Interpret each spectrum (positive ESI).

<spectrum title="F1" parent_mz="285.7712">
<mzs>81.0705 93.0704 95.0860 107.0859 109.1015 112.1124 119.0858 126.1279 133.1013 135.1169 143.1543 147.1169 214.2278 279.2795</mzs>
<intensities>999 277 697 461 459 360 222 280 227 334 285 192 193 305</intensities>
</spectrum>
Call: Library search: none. Formula: undetermined. Fragments with one fitting formula: 81.0705 C6H9+. RT 449 s.

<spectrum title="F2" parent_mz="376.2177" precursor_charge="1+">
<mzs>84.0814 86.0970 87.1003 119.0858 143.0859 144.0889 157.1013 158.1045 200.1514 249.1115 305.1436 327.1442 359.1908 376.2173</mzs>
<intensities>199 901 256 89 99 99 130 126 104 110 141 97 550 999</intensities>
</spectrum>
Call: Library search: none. Formula: undetermined. Fragments with one fitting formula: 157.1013 C12H13+, 143.0859 C11H11+, 119.0858 C9H11+, 86.0970 C5H12N+, 84.0814 C5H10N+. Possible markers: 86.0970 (leucine or isoleucine immonium), 84.0814 (lysine or pipecolate immonium). RT 449 s.

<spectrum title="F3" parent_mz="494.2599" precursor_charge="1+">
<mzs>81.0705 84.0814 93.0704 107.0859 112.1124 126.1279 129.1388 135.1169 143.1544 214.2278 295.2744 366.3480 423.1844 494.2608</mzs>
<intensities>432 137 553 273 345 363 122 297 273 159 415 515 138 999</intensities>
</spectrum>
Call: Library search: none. Formula: undetermined. Fragments with one fitting formula: 143.1544 C8H19N2+, 135.1169 C10H15+, 129.1388 C7H17N2+, 126.1279 C8H16N+, 112.1124 C7H14N+, 107.0859 C8H11+, 93.0704 C7H9+, 84.0814 C5H10N+, 81.0705 C6H9+. Possible markers: 84.0814 (lysine or pipecolate immonium). RT 467 s.

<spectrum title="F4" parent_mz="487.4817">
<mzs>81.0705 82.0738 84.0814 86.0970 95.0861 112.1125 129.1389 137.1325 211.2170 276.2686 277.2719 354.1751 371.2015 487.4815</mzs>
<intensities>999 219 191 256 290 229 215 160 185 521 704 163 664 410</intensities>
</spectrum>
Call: Likely formula C32H59N3 ([M+H]+, ion C32H60N3+). What was isolated is the M+1 isotope of that ion. RT 471 s.

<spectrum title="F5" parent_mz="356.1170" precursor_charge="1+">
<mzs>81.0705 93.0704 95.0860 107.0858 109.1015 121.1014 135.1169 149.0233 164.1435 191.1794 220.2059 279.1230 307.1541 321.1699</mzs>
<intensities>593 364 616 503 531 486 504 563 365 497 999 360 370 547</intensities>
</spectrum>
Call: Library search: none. Formula: undetermined. Fragments with one fitting formula: 164.1435 C11H18N+, 149.0233 C8H5O3+, 135.1169 C10H15+, 121.1014 C9H13+, 109.1015 C8H13+, 107.0858 C8H11+, 95.0860 C7H11+, 93.0704 C7H9+, 81.0705 C6H9+. Possible markers: 149.0233 (phthalate). RT 478 s.

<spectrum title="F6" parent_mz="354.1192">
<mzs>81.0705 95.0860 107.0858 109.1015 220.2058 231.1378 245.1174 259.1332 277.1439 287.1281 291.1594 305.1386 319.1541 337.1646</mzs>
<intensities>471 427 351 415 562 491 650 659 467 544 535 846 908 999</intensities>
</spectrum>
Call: Probably not a sample metabolite as such: calcium adduct ion, CaC12H26O9+. RT 479 s.

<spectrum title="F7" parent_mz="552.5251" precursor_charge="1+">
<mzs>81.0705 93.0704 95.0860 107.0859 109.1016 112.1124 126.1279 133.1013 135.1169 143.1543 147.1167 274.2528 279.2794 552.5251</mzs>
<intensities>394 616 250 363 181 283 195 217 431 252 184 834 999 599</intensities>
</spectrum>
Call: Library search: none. Ranked ion formulas (unconfirmed): C37H66N3+ (100% of fragment height). Under C37H66N3+: fragments: 279.2794 C18H35N2+, 274.2528 C19H32N+, 147.1167 C11H15+, 143.1543 C8H19N2+, 135.1169 C10H15+, 133.1013 C10H13+, 126.1279 C8H16N+, 112.1124 C7H14N+, 109.1016 C8H13+, 107.0859 C8H11+, 95.0860 C7H11+, 93.0704 C7H9+, 81.0705 C6H9+. RT 487 s.

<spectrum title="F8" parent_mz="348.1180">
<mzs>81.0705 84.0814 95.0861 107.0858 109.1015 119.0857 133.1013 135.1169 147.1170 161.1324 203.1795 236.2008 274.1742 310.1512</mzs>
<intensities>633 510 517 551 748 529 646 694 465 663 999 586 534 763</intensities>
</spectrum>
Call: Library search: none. Formula: undetermined. Fragments with one fitting formula: 147.1170 C11H15+, 135.1169 C10H15+, 133.1013 C10H13+, 119.0857 C9H11+, 109.1015 C8H13+, 107.0858 C8H11+, 95.0861 C7H11+, 84.0814 C5H10N+, 81.0705 C6H9+. Possible markers: 84.0814 (lysine or pipecolate immonium). RT 489 s.

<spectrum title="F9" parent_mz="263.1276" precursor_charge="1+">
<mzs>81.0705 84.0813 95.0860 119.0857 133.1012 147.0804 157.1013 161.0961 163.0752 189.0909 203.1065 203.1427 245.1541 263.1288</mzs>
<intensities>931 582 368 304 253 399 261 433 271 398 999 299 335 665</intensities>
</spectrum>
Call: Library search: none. Formula: undetermined. Precursor loses C2H4O2 to 203.1065. Fragments with one fitting formula: 161.0961 C11H13O+, 157.1013 C12H13+, 147.0804 C10H11O+, 133.1012 C10H13+, 119.0857 C9H11+, 95.0860 C7H11+, 84.0813 C5H10N+, 81.0705 C6H9+. Possible markers: 84.0813 (lysine or pipecolate immonium). RT 489 s.

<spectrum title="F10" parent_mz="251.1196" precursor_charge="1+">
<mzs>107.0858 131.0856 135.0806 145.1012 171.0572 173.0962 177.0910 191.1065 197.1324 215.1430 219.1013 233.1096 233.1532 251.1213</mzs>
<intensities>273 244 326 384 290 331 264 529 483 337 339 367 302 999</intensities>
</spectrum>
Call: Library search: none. Formula: undetermined. Precursor loses H2O to 233.1096, HCl to 215.1430. Fragments with one fitting formula: 145.1012 C11H13+, 135.0806 C9H11O+, 131.0856 C10H11+, 107.0858 C8H11+. RT 495 s.

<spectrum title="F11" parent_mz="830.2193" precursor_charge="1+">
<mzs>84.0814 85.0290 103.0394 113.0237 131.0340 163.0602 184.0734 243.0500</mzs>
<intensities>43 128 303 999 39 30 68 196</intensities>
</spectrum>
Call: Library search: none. Formula: undetermined. Fragments with one fitting formula: 113.0237 C5H5O3+, 103.0394 C4H7O3+, 85.0290 C4H5O2+. RT 506 s.

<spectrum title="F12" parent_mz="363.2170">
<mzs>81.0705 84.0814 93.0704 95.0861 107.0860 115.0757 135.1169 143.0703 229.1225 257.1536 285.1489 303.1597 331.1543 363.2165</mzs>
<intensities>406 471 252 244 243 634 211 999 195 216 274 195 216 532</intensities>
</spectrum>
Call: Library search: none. Formula: undetermined. Fragments with one fitting formula: 143.0703 C7H11O3+, 135.1169 C10H15+, 115.0757 C6H11O2+, 107.0860 C8H11+, 95.0861 C7H11+, 93.0704 C7H9+, 84.0814 C5H10N+, 81.0705 C6H9+. Possible markers: 84.0814 (lysine or pipecolate immonium). RT 512 s.

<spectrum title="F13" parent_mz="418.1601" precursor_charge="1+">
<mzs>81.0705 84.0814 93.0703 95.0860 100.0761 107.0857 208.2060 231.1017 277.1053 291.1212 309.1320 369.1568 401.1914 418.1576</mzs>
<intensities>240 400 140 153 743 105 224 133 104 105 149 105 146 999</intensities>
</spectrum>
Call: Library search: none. Ranked ion formulas (unconfirmed): C16H30NNaO8P+ (83% of fragment height). Fragments with one fitting formula: 107.0857 C8H11+, 100.0761 C5H10NO+, 95.0860 C7H11+, 93.0703 C7H9+, 84.0814 C5H10N+, 81.0705 C6H9+. Possible markers: 84.0814 (lysine or pipecolate immonium). RT 515 s.

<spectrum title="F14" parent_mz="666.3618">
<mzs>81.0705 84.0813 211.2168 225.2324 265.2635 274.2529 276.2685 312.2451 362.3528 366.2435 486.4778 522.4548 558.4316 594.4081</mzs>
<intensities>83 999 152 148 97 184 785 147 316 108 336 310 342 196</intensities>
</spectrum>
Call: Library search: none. Formula: undetermined. Fragments with one fitting formula: 84.0813 C5H10N+, 81.0705 C6H9+. Possible markers: 84.0813 (lysine or pipecolate immonium). RT 528 s.

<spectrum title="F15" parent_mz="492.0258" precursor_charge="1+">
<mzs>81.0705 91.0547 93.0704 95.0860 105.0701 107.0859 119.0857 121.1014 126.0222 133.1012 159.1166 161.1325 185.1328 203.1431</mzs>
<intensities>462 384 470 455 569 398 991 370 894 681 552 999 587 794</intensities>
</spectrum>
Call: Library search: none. Formula: undetermined. Fragments with one fitting formula: 161.1325 C12H17+, 133.1012 C10H13+, 121.1014 C9H13+, 119.0857 C9H11+, 107.0859 C8H11+, 105.0701 C8H9+, 95.0860 C7H11+, 93.0704 C7H9+, 91.0547 C7H7+, 81.0705 C6H9+. Possible markers: 91.0547 (benzyl or tropylium). RT 540 s.

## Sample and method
Source given for the study: environmental samples
Mass spectrometer: Q Exactive
Preparation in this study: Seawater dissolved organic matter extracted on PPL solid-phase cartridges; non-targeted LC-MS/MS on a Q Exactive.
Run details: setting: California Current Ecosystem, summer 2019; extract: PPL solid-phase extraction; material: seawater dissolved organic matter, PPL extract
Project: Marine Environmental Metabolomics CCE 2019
